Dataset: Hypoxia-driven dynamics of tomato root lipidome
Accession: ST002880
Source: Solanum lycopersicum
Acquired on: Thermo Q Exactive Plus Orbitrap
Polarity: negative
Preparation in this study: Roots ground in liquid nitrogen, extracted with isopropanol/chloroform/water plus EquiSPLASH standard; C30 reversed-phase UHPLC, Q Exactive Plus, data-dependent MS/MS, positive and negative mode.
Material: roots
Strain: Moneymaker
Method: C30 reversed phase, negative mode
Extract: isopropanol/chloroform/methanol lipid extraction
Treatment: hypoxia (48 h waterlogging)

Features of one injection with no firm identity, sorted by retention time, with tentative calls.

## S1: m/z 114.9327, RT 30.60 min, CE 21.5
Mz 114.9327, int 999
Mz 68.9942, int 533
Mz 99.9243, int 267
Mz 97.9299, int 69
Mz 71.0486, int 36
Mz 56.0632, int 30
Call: Likely inorganic or metal-containing ion. A better scan would help confirm this. (p = 0.78) The spectrum may be mixed.

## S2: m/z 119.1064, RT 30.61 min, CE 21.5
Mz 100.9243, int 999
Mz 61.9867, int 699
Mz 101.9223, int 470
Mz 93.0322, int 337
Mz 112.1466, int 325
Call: Likely inorganic or metal-containing ion. A better scan would help confirm this. (p = 0.78) The spectrum may be mixed.

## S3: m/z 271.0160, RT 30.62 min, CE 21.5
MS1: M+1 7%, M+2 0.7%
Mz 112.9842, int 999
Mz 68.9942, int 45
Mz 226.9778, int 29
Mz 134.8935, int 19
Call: Likely inorganic or metal-containing ion. (p = 0.80)

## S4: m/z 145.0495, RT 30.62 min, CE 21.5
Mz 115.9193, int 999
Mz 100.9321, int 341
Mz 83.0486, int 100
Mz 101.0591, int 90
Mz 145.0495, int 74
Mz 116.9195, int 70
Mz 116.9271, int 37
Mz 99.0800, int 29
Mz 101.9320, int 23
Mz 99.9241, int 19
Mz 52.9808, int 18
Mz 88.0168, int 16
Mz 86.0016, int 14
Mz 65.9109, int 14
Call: Likely inorganic or metal-containing ion. (p = 0.80) The spectrum may be mixed.

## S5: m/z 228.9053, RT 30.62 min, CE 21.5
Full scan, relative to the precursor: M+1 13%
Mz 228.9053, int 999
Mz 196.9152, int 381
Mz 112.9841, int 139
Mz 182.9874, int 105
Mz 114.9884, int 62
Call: Likely inorganic or metal-containing ion. (p = 0.80)

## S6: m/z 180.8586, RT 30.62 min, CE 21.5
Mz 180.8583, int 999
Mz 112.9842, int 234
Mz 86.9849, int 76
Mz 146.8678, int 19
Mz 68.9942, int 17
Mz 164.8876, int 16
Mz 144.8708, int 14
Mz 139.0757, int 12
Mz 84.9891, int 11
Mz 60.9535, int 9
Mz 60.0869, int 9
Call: Likely inorganic or metal-containing ion. (p = 0.80) The spectrum may be mixed.

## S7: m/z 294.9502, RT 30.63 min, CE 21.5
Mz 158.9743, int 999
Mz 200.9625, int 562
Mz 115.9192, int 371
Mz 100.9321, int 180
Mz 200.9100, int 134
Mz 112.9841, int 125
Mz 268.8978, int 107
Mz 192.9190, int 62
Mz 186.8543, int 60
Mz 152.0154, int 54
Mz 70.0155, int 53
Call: Likely inorganic or metal-containing ion. (p = 0.80)

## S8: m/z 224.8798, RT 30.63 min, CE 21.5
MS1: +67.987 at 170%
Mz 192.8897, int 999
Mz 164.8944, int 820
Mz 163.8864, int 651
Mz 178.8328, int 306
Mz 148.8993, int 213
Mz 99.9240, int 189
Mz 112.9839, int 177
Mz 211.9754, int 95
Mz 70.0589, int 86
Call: Likely inorganic or metal-containing ion. (p = 0.80)

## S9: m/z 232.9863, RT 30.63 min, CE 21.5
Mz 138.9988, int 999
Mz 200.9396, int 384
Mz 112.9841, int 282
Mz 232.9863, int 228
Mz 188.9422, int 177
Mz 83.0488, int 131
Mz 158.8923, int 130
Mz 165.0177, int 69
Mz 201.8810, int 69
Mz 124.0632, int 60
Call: Likely inorganic or metal-containing ion. A better scan would help confirm this. (p = 0.78) The spectrum may be mixed.

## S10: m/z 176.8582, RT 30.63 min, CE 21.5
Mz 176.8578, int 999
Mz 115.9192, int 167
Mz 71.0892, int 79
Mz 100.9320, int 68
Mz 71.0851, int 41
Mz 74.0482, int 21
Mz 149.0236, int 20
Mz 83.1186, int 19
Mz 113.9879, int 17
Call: Likely inorganic or metal-containing ion. (p = 0.80)

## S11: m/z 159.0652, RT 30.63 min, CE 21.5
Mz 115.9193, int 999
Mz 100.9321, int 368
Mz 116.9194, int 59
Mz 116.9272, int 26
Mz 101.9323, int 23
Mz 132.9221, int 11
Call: Likely inorganic or metal-containing ion. (p = 0.80) The spectrum may be mixed.

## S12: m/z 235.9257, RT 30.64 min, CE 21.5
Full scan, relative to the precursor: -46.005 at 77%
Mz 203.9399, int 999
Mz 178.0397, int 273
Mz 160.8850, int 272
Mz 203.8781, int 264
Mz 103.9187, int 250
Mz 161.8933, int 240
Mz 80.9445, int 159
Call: Likely inorganic or metal-containing ion. (p = 0.80)

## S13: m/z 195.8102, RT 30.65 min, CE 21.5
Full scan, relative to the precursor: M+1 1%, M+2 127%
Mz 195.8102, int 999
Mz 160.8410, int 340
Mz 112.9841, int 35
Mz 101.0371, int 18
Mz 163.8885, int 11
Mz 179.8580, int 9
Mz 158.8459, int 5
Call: Likely inorganic or metal-containing ion. (p = 0.80)

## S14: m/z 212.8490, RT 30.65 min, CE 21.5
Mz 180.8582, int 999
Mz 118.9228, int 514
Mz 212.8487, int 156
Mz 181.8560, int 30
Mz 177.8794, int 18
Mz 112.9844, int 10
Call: Likely inorganic or metal-containing ion. (p = 0.80) The spectrum may be mixed.

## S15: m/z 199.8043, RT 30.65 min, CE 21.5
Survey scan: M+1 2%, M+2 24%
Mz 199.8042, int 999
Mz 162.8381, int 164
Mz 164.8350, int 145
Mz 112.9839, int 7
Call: Likely inorganic or metal-containing ion. A better scan would help confirm this. (p = 0.78)

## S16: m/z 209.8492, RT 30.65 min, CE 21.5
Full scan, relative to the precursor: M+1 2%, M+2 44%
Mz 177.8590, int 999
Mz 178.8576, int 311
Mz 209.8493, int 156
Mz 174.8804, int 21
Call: Likely inorganic or metal-containing ion. (p = 0.80)
